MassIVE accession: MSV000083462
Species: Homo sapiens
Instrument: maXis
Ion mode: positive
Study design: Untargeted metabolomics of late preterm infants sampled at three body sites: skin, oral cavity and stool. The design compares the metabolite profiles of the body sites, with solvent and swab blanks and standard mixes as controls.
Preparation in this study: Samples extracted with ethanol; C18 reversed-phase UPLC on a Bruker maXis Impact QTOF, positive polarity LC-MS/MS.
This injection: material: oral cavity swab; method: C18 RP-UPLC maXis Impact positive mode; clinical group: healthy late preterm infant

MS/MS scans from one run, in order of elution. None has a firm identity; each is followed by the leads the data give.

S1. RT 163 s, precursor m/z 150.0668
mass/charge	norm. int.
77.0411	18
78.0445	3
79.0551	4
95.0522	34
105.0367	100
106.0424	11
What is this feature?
Ion C7H8N3O+, likely [M+H]+ of C7H7N3O; structure open. Much of the strong signal is not assigned to this ion.

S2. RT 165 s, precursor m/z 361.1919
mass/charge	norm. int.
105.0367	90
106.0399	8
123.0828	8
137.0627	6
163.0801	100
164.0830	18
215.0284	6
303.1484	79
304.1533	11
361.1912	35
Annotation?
Ion formula probably C19H26N3O4+. The selected precursor is its M+1 isotope peak.

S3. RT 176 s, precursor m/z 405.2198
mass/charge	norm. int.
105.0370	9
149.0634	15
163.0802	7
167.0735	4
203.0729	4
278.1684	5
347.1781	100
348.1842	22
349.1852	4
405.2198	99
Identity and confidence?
Ion formula probably C18H33N2O8+. This scan alone may not settle the call. Confidence 0.55.
Peaks:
  m/z 405.2198 C18H33N2O8+ (precursor)
  m/z 347.1781 C15H27N2O7+

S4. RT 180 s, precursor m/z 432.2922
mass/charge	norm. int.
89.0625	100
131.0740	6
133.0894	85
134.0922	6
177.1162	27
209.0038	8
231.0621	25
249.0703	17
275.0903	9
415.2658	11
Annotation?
Mass differences fit NH3 to 415.2658.

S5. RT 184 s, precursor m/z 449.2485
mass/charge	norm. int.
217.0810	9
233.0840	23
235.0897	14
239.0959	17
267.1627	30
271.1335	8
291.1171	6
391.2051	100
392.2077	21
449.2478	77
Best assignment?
Ion C20H37N2O9+, likely [M+H]+ of C20H36N2O9; structure open. This scan alone may not settle the call. Confidence 0.78.
Peaks:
  m/z 449.2478 C20H37N2O9+ (precursor)
  m/z 391.2051 C17H31N2O8+
  m/z 291.1171 C11H19N2O7+
  m/z 271.1335 C17H19O3+
  m/z 235.0897 C15H11N2O+
  m/z 217.0810 C8H13N2O5+

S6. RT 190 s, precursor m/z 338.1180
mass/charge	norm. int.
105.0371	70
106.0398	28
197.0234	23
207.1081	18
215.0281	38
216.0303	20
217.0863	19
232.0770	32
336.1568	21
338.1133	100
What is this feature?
Ranked ion formulas (unconfirmed): C15H20N3O4S+ 0.35.

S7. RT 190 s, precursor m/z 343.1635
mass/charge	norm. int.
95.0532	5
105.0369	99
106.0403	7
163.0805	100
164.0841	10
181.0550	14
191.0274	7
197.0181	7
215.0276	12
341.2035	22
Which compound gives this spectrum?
Ion formula probably C19H23N2O4+. This scan alone may not settle the call. Much of the strong signal is not assigned to this ion.

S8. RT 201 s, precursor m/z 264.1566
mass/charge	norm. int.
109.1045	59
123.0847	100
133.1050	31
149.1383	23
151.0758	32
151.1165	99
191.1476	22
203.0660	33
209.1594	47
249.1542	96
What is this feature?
Fragments with one fitting formula: 149.1383 C5H17N4O+.

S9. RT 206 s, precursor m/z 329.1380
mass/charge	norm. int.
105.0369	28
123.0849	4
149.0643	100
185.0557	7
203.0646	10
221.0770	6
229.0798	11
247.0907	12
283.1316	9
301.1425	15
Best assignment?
Ion formula probably C19H21O5+. This scan alone may not settle the call. Much of the strong signal is not assigned to this ion.

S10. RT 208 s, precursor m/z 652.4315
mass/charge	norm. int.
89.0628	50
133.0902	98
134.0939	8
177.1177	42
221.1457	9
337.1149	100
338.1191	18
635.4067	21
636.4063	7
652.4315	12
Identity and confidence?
Ion formula probably C32H62NO12+. This spectrum alone may not be enough to confirm it. Confidence 0.57.
Peaks:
  m/z 652.4315 C32H62NO12+ (precursor)
  m/z 635.4067 C32H59O12+
  m/z 337.1149 C13H21O10+

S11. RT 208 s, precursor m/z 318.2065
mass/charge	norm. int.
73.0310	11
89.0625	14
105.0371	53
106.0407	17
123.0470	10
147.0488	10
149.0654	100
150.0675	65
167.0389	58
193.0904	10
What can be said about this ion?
Ion formula C19H28NO3+; adduct and structure open. Much of the strong signal is not assigned to this ion.

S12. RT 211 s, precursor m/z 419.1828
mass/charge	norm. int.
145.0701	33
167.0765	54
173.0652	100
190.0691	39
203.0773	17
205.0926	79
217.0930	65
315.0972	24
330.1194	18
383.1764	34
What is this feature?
Ranked ion formulas (unconfirmed): C22H25F2N2O4+ 0.87. The first would be C22H24F2N2O4 as [M+H]+. Assuming C22H25F2N2O4+: main product ions: 315.0972 C17H13F2N2O2+, 190.0691 C8H10F2NO2+.

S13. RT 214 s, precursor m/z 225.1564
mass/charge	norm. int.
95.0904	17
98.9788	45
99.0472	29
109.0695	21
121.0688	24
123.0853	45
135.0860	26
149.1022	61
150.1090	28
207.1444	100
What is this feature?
Mass differences fit H2O to 207.1444.

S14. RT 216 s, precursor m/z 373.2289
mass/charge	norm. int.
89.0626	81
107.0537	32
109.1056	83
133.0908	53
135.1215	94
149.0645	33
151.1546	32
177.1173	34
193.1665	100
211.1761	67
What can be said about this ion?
Mass differences fit C6H10O5 to 211.1761, C6H12O6 to 193.1665.

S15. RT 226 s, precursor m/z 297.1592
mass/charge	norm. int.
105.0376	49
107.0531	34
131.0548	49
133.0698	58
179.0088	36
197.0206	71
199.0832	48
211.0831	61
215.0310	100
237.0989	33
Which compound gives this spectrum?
Ion formula probably C18H21N2O2+. This scan alone may not settle the call. Much of the strong signal is not assigned to this ion.
